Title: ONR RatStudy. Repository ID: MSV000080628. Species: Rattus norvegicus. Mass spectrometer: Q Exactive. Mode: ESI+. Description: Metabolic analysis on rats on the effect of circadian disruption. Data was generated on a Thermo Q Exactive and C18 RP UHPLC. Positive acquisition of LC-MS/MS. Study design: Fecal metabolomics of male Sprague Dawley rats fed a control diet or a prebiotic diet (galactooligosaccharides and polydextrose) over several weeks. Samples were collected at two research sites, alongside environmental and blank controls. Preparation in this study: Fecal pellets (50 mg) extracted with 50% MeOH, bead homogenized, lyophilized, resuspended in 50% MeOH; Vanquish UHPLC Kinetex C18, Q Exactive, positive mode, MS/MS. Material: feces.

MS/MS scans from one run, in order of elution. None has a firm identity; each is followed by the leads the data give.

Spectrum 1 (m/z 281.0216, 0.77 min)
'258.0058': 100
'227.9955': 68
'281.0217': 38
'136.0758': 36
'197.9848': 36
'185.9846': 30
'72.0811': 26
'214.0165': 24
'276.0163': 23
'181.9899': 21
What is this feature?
Small ions: 72.0811 C4H10N+. Formula: undetermined. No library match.

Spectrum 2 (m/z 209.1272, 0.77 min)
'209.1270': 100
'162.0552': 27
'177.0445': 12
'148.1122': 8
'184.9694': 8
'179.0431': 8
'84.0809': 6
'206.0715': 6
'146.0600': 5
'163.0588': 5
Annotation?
Ion formula probably C11H17N2O2+. A better scan would help confirm this.

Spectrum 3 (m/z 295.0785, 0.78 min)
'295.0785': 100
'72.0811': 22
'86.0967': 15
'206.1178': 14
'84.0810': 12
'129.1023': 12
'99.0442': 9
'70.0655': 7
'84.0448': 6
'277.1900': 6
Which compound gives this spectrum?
Small ions: 99.0442 C5H7O2+, 86.0967 C5H12N+, 84.0810 C5H10N+, 84.0448 C4H6NO+, 72.0811 C4H10N+, 70.0655 C4H8N+. Commonly read as 86.0967 (leucine or isoleucine immonium), 84.0810 (lysine or pipecolate immonium), 84.0448 (glutamate or glutamine fragment), though other structures fit. Formula: undetermined. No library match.

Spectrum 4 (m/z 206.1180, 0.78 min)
'206.1175': 100 C12H16NO2+ precursor
'163.9403': 38
'149.0599': 26 C9H9O2+
'181.9512': 22
'128.9509': 21
'73.0652': 17 C4H9O+
'84.0810': 13 C5H10N+
'107.0492': 12 C7H7O+
'161.0959': 12 C11H13O+
'147.0807': 11 C10H11O+
Identity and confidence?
Ion formula probably C12H16NO2+. Estimated probability 0.86.

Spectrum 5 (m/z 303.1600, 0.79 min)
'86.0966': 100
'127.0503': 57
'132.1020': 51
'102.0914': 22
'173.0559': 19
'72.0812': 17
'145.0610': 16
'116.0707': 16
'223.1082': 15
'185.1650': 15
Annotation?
Small ions: 127.0503 C5H7N2O2+, 116.0707 C5H10NO2+, 86.0966 C5H12N+, 72.0812 C4H10N+. Commonly read as 86.0966 (leucine or isoleucine immonium), though other structures fit. Formula: undetermined. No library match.

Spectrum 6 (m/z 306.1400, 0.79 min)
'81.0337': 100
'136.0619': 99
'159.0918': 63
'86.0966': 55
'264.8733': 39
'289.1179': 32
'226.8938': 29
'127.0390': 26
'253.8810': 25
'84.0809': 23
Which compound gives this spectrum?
Small ions: 159.0918 C10H11N2+, 86.0966 C5H12N+, 84.0809 C5H10N+, 81.0337 C5H5O+. Commonly read as 159.0918 (tryptophan immonium), 86.0966 (leucine or isoleucine immonium), 84.0809 (lysine or pipecolate immonium), though other structures fit. Formula: undetermined. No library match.

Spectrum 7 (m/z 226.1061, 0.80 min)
'226.1075': 100 C11H16NO4+ precursor
'126.0550': 54 C6H8NO2+
'138.0550': 41 C7H8NO2+
'101.0599': 35 C5H9O2+
'180.0656': 24 C9H10NO3+
'113.9638': 21
'120.0808': 21 C8H10N+
'184.9697': 20
'55.0548': 20 C4H7+
'70.0655': 19 C4H8N+
Identity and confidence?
Ion C11H16NO4+, likely [M+H]+ of C11H15NO4; structure open. A better scan would help confirm this. Estimated probability 0.71.

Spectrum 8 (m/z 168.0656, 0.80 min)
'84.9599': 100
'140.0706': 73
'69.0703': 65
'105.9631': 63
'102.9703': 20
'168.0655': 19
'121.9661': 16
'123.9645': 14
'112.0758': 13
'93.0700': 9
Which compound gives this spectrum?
Ion formula probably C8H10NO3+. Some main peaks are unassigned, so the spectrum may be mixed.

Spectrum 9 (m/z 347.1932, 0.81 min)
'86.0966': 100 C5H12N+
'72.0811': 59 C4H10N+
'216.0983': 59 C8H14N3O4+
'185.1648': 53 C10H21N2O+
'188.1030': 43 C7H14N3O3+
'74.0604': 36 C3H8NO+
'171.0765': 32 C7H11N2O3+
'329.1814': 28 C14H25N4O5+
'143.0815': 26 C6H11N2O2+
'105.0658': 25 C3H9N2O2+
Annotation?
[M+H]+ of C14H26N4O6; a weak lead is Ser-Gln-Ile, CCC(C)C(NC(=O)C(CCC(N)=O)NC(=O)C(N)CO)C(=O)O or something close to it. Estimated probability 0.51.
Chance of each structure for C14H26N4O6 [M+H]+: Ser-Gln-Ile, CCC(C)C(NC(=O)C(CCC(N)=O)NC(=O)C(N)CO)C(=O)O 0.12; Gln-Ser-Ile, CCC(C)C(NC(=O)C(CO)NC(=O)C(N)CCC(N)=O)C(=O)O 0.05; Ser-Gln-Leu, CC(C)CC(NC(=O)C(CCC(N)=O)NC(=O)C(N)CO)C(=O)O 0.04; Gln-Ser-Leu, CC(C)CC(NC(=O)C(CO)NC(=O)C(N)CCC(N)=O)C(=O)O 0.03; none of these 0.76

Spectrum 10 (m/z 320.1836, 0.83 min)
'116.0707': 100 C5H10NO2+
'189.0871': 92 C7H13N2O4+
'161.0923': 82 C6H13N2O3+
'143.0816': 71 C6H11N2O2+
'86.0966': 47 C5H12N+
'132.1020': 29 C6H14NO2+
'98.0602': 25 C5H8NO+
'74.0603': 22 C3H8NO+
'302.1706': 20 C13H24N3O5+
'60.0449': 20 C2H6NO+
Annotation?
Ion formula probably C13H26N3O6+. A better scan would help confirm this. Estimated probability 0.57.
Chance of each structure for C13H25N3O6 [M+H]+: Ser-Thr-Ile, CCC(C)C(NC(=O)C(NC(=O)C(N)CO)C(C)O)C(=O)O 0.06; Ser-Thr-Leu, CC(C)CC(NC(=O)C(NC(=O)C(N)CO)C(C)O)C(=O)O 0.05; none of these 0.89

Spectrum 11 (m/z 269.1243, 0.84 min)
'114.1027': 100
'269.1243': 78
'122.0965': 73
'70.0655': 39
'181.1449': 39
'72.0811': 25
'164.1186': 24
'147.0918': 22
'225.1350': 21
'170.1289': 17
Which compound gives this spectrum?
Neutral losses: CO2 to 225.1350. Small ions: 147.0918 C9H11N2+, 122.0965 C8H12N+, 72.0811 C4H10N+, 70.0655 C4H8N+. Commonly read as 70.0655 (proline immonium), though other structures fit. Candidate ion formulas, none certain: C11H17N4O4+ (score 0.33, explains 82%). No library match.

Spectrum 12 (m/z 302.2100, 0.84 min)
'86.0966': 100 C5H12N+
'185.1650': 73 C10H21N2O+
'72.0811': 51 C4H10N+
'102.0915': 37 C5H12NO+
'213.1600': 26 C11H21N2O2+
'116.0705': 10 C5H10NO2+
'84.0810': 9 C5H10N+
'123.1169': 9 C9H15+
'203.1392': 9 C9H19N2O3+
'223.1089': 8
What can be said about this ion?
Ion formula probably C14H28N3O4+. Estimated probability 0.63.
Chance of each structure for C14H27N3O4 [M+H]+: Leu-Val-Ala, CC(C)CC(N)C(=O)NC(C(=O)NC(C)C(=O)O)C(C)C 0.09; Leu-Ala-Val, CC(C)CC(N)C(=O)NC(C)C(=O)NC(C(=O)O)C(C)C 0.08; Ile-Val-Ala, CCC(C)C(N)C(=O)NC(C(=O)NC(C)C(=O)O)C(C)C 0.06; Val-Leu-Ala, CC(C)CC(NC(=O)C(N)C(C)C)C(=O)NC(C)C(=O)O 0.06; Val-Ile-Ala, CCC(C)C(NC(=O)C(N)C(C)C)C(=O)NC(C)C(=O)O 0.06; none of these 0.65

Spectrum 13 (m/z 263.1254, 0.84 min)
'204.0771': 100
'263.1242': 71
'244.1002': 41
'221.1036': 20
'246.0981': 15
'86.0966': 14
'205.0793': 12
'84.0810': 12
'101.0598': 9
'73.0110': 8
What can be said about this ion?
Neutral losses: NH3 to 246.0981. Small ions: 86.0966 C5H12N+, 84.0810 C5H10N+. Formula: undetermined. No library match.

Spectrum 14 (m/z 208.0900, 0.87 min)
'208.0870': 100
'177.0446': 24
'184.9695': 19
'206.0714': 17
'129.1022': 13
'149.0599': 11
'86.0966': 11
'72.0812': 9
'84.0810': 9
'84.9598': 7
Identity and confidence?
Formula: undetermined. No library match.

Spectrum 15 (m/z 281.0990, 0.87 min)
'104.0529': 100 C4H10NS+
'56.0500': 39 C3H6N+
'179.1181': 30 C10H15N2O+
'150.0583': 24 C5H12NO2S+
'161.1076': 23 C10H13N2+
'72.0812': 23 C4H10N+
'86.0967': 18 C5H12N+
'238.1663': 17
'129.1023': 13 C6H13N2O+
'84.0810': 12 C5H10N+
What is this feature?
Likely H-met-met-oh, CSCCC(N)C(=O)NC(CCSC)C(=O)O or a close isomer (C10H20N2O3S2, [M+H]+). Estimated probability 0.72.
Chance of each structure for C10H20N2O3S2 [M+H]+: H-met-met-oh, CSCCC(N)C(=O)NC(CCSC)C(=O)O 0.72; CSCCC(N)C(=O)OC(=O)C(N)CCSC 0.03; none of these 0.25

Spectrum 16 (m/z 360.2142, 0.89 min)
'86.0966': 100 C5H12N+
'185.1649': 90 C10H21N2O+
'72.0811': 66 C4H10N+
'213.1599': 45 C11H21N2O2+
'148.0605': 24 C5H10NO4+
'129.1022': 12 C6H13N2O+
'261.1446': 12 C11H21N2O5+
'186.1683': 10
'84.0809': 8 C5H10N+
'214.1632': 6
Which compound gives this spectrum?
[M+H]+ of C16H29N3O6; a weak lead is Leu-Val-Glu, CC(C)CC(N)C(=O)NC(C(=O)NC(CCC(=O)O)C(=O)O)C(C)C or something close to it. Likely class: Polypeptides. Estimated probability 0.51.
Chance of each structure for C16H29N3O6 [M+H]+: Leu-Val-Glu, CC(C)CC(N)C(=O)NC(C(=O)NC(CCC(=O)O)C(=O)O)C(C)C 0.08; Val-Leu-Glu, CC(C)CC(NC(=O)C(N)C(C)C)C(=O)NC(CCC(=O)O)C(=O)O 0.06; none of these 0.86

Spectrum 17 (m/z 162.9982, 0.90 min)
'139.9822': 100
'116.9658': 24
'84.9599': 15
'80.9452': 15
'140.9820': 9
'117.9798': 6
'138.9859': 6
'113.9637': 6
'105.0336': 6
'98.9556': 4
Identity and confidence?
Likely inorganic or metal-containing ion. Estimated probability 0.80.

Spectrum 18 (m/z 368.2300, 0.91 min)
'110.0714': 100 C5H8N3+
'209.1398': 81 C10H17N4O+
'237.1349': 59 C11H17N4O2+
'164.1187': 28 C9H14N3+
'368.2301': 18 C17H30N5O4+ precursor
'72.0811': 14 C4H10N+
'70.0656': 12 C4H8N+
'138.0663': 11 C6H8N3O+
'166.0865': 11 C9H12NO2+
'252.0727': 10
Annotation?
Ion C17H30N5O4+, likely [M+H]+ of C17H29N5O4; structure open. Estimated probability 0.97.
Chance of each structure for C17H29N5O4 [M+H]+: CCC(C)C(NC(=O)C(NC(=O)C(N)Cc1cnc[nH]1)C(C)C)C(=O)O 0.17; CC(C)CC(NC(=O)C(NC(=O)C(N)Cc1cnc[nH]1)C(C)C)C(=O)O 0.06; none of these 0.77

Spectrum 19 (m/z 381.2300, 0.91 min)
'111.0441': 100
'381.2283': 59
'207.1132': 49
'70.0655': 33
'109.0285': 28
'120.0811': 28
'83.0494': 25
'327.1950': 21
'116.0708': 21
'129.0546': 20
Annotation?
Small ions: 120.0811 C8H10N+, 116.0708 C5H10NO2+, 83.0494 C5H7O+, 70.0655 C4H8N+. Commonly read as 120.0811 (phenylalanine immonium), 70.0655 (proline immonium), though other structures fit. Candidate ion formulas, none certain: C20H34N2O3P+ (score 0.22, explains 93%). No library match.

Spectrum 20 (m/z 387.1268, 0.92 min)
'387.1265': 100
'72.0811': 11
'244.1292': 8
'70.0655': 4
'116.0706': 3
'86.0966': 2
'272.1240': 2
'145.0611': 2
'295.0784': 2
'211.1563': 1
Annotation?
Small ions: 116.0706 C5H10NO2+, 86.0966 C5H12N+, 72.0811 C4H10N+, 70.0655 C4H8N+. Commonly read as 86.0966 (leucine or isoleucine immonium), 70.0655 (proline immonium), though other structures fit. Formula: undetermined. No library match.

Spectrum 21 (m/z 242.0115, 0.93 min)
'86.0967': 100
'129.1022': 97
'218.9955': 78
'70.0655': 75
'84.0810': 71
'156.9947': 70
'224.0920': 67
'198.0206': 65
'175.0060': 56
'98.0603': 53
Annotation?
Neutral losses: CO2 to 198.0206. Formula: undetermined. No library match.

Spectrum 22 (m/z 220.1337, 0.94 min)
'220.1334': 100 C13H18NO2+ precursor
'149.0598': 86 C9H9O2+
'72.0811': 34 C4H10N+
'121.0647': 30 C8H9O+
'198.0182': 21
'84.0809': 14 C5H10N+
'57.0704': 11 C4H9+
'150.0630': 10
'161.0963': 9 C11H13O+
'90.9767': 8
What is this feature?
Ion C13H18NO2+, likely [M+H]+ of C13H17NO2; structure open. Estimated probability 0.84.
Chance of each structure for C13H17NO2 [M+H]+: 1-[4-hydroxy-3-(pyrrolidin-1-ylmethyl)phenyl]ethanone, CC(=O)c1ccc(O)c(CN2CCCC2)c1 0.07; methyl 4-(pyrrolidin-1-ylmethyl)benzoate, COC(=O)c1ccc(CN2CCCC2)cc1 0.03; none of these 0.90

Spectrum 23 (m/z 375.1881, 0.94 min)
'216.0982': 100 C8H14N3O4+
'244.0927': 97 C9H14N3O5+
'86.0966': 94 C5H12N+
'102.0550': 93 C4H8NO2+
'226.0824': 77 C9H12N3O4+
'87.0555': 65 C3H7N2O+
'132.1021': 52 C6H14NO2+
'199.0710': 47 C8H11N2O4+
'84.0445': 47 C4H6NO+
'181.0607': 42 C8H9N2O3+
Best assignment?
[M+H]+ of C15H26N4O7; a weak lead is Asn-Glu-Ile, CCC(C)C(NC(=O)C(CCC(=O)O)NC(=O)C(N)CC(N)=O)C(=O)O or something close to it. Likely class: Polypeptides. Estimated probability 0.52.
Chance of each structure for C15H26N4O7 [M+H]+: Asn-Glu-Ile, CCC(C)C(NC(=O)C(CCC(=O)O)NC(=O)C(N)CC(N)=O)C(=O)O 0.34; Asn-Glu-Leu, CC(C)CC(NC(=O)C(CCC(=O)O)NC(=O)C(N)CC(N)=O)C(=O)O 0.03; none of these 0.63

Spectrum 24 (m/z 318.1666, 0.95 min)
'159.0765': 100 C6H11N2O3+
'141.0658': 88 C6H9N2O2+
'187.0713': 67 C7H11N2O4+
'86.0965': 63 C5H12N+
'132.1019': 50 C6H14NO2+
'173.1286': 41 C8H17N2O2+
'102.0550': 29 C4H8NO2+
'124.0393': 20 C6H6NO2+
'84.0445': 18 C4H6NO+
'201.1232': 12 C9H17N2O3+
What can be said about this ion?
[M+H]+ of C13H23N3O6; a weak lead is Gly-Glu-Leu, CC(C)CC(NC(=O)C(CCC(=O)O)NC(=O)CN)C(=O)O or something close to it. Likely class: Carboxylic acids and derivatives. Estimated probability 0.51.
Chance of each structure for C13H23N3O6 [M+H]+: Gly-Glu-Leu, CC(C)CC(NC(=O)C(CCC(=O)O)NC(=O)CN)C(=O)O 0.33; Gly-Glu-Ile, CCC(C)C(NC(=O)C(CCC(=O)O)NC(=O)CN)C(=O)O 0.09; none of these 0.58

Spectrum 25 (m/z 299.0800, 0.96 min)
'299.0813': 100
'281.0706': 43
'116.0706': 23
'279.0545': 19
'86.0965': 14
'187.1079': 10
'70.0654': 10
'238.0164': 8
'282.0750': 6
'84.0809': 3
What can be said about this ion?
Neutral losses: H2O to 281.0706. Small ions: 116.0706 C5H10NO2+, 86.0965 C5H12N+, 84.0809 C5H10N+, 70.0654 C4H8N+. Commonly read as 86.0965 (leucine or isoleucine immonium), 70.0654 (proline immonium), though other structures fit. Candidate ion formulas, none certain: C11H15N4O4S+ (score 0.17, explains 77%). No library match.

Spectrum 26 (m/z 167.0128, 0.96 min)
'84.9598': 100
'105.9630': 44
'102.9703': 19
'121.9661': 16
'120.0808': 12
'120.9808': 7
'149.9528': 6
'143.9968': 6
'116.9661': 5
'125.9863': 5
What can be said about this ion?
Likely inorganic or metal-containing ion. Estimated probability 0.80.

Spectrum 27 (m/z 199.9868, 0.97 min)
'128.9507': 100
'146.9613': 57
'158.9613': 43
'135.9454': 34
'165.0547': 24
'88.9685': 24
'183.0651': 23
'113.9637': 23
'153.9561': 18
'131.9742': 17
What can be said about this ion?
Likely inorganic or metal-containing ion. Estimated probability 0.80.

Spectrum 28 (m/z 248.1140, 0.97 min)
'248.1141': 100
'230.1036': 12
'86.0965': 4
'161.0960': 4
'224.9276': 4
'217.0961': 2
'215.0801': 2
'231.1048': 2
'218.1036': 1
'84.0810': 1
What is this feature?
Neutral losses: H2O to 230.1036, CH2O to 218.1036. Small ions: 86.0965 C5H12N+, 84.0810 C5H10N+. Commonly read as 86.0965 (leucine or isoleucine immonium), though other structures fit. Formula: undetermined. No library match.

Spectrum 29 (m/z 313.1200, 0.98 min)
'136.0757': 100 C8H10NO+
'171.0764': 94 C7H11N2O3+
'104.0528': 56 C4H10NS+
'56.0500': 35 C3H6N+
'70.0654': 22 C4H8N+
'153.0661': 19 C7H9N2O2+
'118.0862': 18 C5H12NO2+
'86.0967': 14 C5H12N+
'169.1335': 13 C9H17N2O+
'84.0807': 11 C5H10N+
Which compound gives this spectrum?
[M+H]+ of C14H20N2O4S; a weak lead is Methionyl-tyrosine, CSCCC(N)C(=O)NC(Cc1ccc(O)cc1)C(=O)O or something close to it. Estimated probability 0.56.
Chance of each structure for C14H20N2O4S [M+H]+: Methionyl-tyrosine, CSCCC(N)C(=O)NC(Cc1ccc(O)cc1)C(=O)O 0.56; none of these 0.44

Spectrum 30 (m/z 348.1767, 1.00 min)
'189.0870': 100 C7H13N2O4+
'217.0821': 82 C8H13N2O5+
'126.0550': 33 C6H8NO2+
'154.0500': 29 C7H8NO3+
'171.0766': 27 C7H11N2O3+
'86.0965': 26 C5H12N+
'60.0449': 25 C2H6NO+
'132.1019': 20 C6H14NO2+
'144.0655': 13 C6H10NO3+
'74.0603': 12 C3H8NO+
Annotation?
[M+H]+ of C14H25N3O7; a weak lead is Ser-Glu-Ile, CCC(C)C(NC(=O)C(CCC(=O)O)NC(=O)C(N)CO)C(=O)O or something close to it. Estimated probability 0.52.
Chance of each structure for C14H25N3O7 [M+H]+: Ser-Glu-Leu, CC(C)CC(NC(=O)C(CCC(=O)O)NC(=O)C(N)CO)C(=O)O 0.24; Ser-Glu-Ile, CCC(C)C(NC(=O)C(CCC(=O)O)NC(=O)C(N)CO)C(=O)O 0.07; none of these 0.69
